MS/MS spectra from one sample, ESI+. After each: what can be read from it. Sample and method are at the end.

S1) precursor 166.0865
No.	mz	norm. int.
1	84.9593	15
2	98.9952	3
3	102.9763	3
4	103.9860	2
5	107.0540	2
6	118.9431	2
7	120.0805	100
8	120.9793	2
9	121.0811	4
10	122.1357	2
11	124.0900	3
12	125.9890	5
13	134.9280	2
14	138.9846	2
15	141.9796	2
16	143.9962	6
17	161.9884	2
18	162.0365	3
Mass differences fit CH2O2 to 120.0805. [M+H]+ of C9H11NO2, probably Phenylalanine, NC(Cc1ccccc1)C(=O)O. This scan alone may not settle the call. (p = 0.83). Retention time: 0.6 min.
Possible structures for C9H11NO2 [M+H]+ (probability): Phenylalanine, NC(Cc1ccccc1)C(=O)O: 0.83 | not listed: 0.17

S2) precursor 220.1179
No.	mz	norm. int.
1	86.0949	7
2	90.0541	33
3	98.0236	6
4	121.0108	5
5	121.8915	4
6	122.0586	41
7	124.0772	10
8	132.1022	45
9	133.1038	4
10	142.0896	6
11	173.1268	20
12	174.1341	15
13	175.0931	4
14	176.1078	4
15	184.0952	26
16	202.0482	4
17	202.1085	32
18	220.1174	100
Mass differences fit H2O to 202.1085, 2 H2O to 184.0952. Fragments: 132.1022 C6H14NO2+, 122.0586 C7H8NO+. [M+H]+ of C9H17NO5, probably pantothenic acid, CC(C)(CO)C(O)C(=O)NCCC(=O)O. (p = 0.73). Retention time: 0.6 min.
Possible structures for C9H17NO5 [M+H]+ (probability): pantothenic acid, CC(C)(CO)C(O)C(=O)NCCC(=O)O: 0.73 | 3-[(3,5-dihydroxy-3-methylpentanoyl)amino]propanoic acid, CC(O)(CCO)CC(=O)NCCC(=O)O: 0.03 | not listed: 0.24

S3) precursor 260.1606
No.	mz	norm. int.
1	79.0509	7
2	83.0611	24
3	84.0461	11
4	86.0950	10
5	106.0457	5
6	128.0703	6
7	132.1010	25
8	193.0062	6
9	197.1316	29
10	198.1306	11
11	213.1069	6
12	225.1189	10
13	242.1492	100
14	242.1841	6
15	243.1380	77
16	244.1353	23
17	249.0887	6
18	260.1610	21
Mass differences fit H2O to 242.1492. C11H22N3O4+; most likely C11H21N3O4 as [M+H]+. No structure assigned. Likely class: Carboxylic acids and derivatives. This scan alone may not settle the call. (p = 0.92). Retention time: 0.6 min.
Possible structures for C11H21N3O4 [M+H]+ (probability): Gln-Leu, CC(C)CC(NC(=O)C(N)CCC(N)=O)C(=O)O: 0.05 | Gln-Ile, CCC(C)C(NC(=O)C(N)CCC(N)=O)C(=O)O: 0.05 | not listed: 0.90

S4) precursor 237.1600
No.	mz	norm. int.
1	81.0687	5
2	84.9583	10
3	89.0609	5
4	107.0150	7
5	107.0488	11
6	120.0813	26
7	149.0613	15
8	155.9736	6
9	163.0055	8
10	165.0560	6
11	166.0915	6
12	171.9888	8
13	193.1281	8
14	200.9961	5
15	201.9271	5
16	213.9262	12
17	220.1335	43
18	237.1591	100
Mass differences fit NH3 to 220.1335. Main product ions: 220.1335 C13H18NO2+, 120.0813 C8H10N+. Ion formula probably C13H21N2O2+. (p = 0.53). Retention time: 0.7 min.
Possible structures for C13H20N2O2 [M+H]+ (probability): N-(4-aminobutyl)-3-(4-hydroxyphenyl)propanimidic acid, NCCCCNC(=O)CCc1ccc(O)cc1: 0.14 | not listed: 0.86

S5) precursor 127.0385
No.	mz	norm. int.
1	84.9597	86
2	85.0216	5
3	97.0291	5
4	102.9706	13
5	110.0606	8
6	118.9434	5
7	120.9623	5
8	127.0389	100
Ion formula probably C6H7O3+. This scan alone may not settle the call. Retention time: 0.7 min.

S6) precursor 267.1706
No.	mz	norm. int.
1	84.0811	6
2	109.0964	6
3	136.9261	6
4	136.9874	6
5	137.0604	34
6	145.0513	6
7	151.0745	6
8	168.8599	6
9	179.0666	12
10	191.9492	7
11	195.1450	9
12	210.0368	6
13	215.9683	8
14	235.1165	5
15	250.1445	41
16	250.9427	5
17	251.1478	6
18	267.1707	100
Mass differences fit NH3 to 250.1445. Fragment formulas: 250.1445 C14H20NO3+, 151.0745 C9H11O2+, 137.0604 C8H9O2+. Ion formula probably C14H23N2O3+. Retention time: 0.9 min.

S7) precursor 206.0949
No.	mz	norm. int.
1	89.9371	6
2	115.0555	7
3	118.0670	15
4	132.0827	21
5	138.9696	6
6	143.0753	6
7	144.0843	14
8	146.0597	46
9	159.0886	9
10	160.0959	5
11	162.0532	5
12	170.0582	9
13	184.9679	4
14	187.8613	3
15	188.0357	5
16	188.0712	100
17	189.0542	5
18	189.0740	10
Ion formula probably C10H12N3O2+. This scan alone may not settle the call. Some main peaks are unassigned, so the spectrum may be mixed. Retention time: 0.9 min.

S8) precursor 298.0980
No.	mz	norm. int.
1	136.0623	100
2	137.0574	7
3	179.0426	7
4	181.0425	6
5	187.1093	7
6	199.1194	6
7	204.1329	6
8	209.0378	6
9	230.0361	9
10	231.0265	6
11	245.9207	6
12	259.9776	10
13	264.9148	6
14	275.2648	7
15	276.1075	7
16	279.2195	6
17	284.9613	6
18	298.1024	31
[M+H]+ of C11H15N5O3S; best candidate, uncertain: 5'-methylthioadenosine, CSCC1OC(n2cnc3c(N)ncnc32)C(O)C1O. This scan alone may not settle the call. (p = 0.52). Retention time: 1.0 min.
Possible structures for C11H15N5O3S [M+H]+ (probability): 5'-methylthioadenosine, CSCC1OC(n2cnc3c(N)ncnc32)C(O)C1O: 0.52 | CSC1C(O)C(CO)OC1n1cnc2c(N)ncnc21: 0.09 | CC1(n2cnc3c(N)ncnc32)OC(CO)C(O)C1S: 0.04 | not listed: 0.35

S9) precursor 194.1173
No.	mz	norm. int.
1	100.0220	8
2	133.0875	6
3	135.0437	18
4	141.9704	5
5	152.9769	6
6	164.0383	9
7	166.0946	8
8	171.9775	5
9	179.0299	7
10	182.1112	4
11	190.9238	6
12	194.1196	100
Mass differences fit C3H9N to 135.0437. The ion is C11H16NO2+. This scan alone may not settle the call. Retention time: 1.2 min.

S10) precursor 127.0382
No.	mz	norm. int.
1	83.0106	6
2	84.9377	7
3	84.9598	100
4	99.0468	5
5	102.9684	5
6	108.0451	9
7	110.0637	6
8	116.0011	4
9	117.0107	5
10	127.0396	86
Ion formula probably C6H7O3+. This scan alone may not settle the call. Some main peaks are unassigned, so the spectrum may be mixed. Retention time: 1.3 min.

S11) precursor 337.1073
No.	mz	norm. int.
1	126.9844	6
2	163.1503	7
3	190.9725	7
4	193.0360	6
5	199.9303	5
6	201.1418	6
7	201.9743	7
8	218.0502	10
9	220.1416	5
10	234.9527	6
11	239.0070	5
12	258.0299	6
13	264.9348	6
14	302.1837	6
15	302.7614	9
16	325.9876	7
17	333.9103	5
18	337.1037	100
Ion formula probably C18H18NaO5+. This ion alone may not settle the call. Retention time: 1.3 min.

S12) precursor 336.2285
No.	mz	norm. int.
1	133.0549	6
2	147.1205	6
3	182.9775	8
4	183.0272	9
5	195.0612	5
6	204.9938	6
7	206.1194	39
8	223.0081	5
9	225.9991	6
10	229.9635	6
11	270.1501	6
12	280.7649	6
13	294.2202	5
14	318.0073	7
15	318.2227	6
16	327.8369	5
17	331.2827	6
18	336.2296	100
The ion is C18H30N3O3+. This scan alone may not settle the call. Retention time: 1.5 min.

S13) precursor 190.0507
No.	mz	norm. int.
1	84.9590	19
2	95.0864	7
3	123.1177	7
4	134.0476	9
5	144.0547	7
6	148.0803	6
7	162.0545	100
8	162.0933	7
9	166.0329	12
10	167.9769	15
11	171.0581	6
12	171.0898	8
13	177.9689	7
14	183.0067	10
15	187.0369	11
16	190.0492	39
Mass differences fit CO to 162.0545. C10H8NO3+; most likely C10H7NO3 as [M+H]+. No structure assigned. (p = 0.70). Retention time: 1.6 min.
Possible structures for C10H7NO3 [M+H]+ (probability): Kynurenic acid, O=C(O)c1cc(=O)c2ccccc2[nH]1: 0.33 | (8-hydroxyquinolin-2-yl) formate, O=COc1ccc2cccc(O)c2n1: 0.06 | not listed: 0.61

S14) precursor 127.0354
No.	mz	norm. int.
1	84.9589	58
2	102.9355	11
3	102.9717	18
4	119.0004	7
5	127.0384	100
Likely inorganic or metal-containing ion. This scan alone may not settle the call. (p = 0.78). Retention time: 1.7 min.

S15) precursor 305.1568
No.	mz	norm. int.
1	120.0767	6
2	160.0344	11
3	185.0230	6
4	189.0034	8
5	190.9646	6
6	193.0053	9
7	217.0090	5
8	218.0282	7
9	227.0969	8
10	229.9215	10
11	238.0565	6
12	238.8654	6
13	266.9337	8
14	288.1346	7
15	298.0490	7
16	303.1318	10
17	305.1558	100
Ion formula probably C12H26NaO7+. This ion alone may not settle the call. Retention time: 1.7 min.

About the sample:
Organism or sample type: Homo sapiens
Acquired on: impact
Study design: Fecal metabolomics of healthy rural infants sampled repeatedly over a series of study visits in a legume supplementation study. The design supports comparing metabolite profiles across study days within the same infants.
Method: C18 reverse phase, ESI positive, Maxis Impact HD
Material: feces
Time: day 6
Clinical group: healthy
Extract: ethanol-water (9:1)
Dataset: Malawi Legume Study
Keywords: Stool, metabolomics
